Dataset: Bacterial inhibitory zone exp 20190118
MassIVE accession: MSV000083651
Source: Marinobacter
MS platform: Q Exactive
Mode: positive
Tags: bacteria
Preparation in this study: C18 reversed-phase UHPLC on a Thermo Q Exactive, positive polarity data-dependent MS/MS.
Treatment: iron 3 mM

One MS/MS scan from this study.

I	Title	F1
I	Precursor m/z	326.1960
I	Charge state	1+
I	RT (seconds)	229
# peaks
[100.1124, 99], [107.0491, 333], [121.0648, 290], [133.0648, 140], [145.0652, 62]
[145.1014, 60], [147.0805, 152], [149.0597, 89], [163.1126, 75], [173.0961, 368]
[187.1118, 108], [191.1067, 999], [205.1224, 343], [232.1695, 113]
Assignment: Tentative composition C17H28NO5+. This ion alone may not settle the call. Confidence 0.59.
Fragment ions: 232.1695: C15H22NO+; 205.1224: C13H17O2+; 191.1067: C12H15O2+; 173.0961: C12H13O+; 163.1126: C11H15O+; 149.0597: C9H9O2+; 147.0805: C10H11O+; 145.1014: C11H13+; 145.0652: C10H9O+; 133.0648: C9H9O+; 121.0648: C8H9O+; 107.0491: C7H7O+
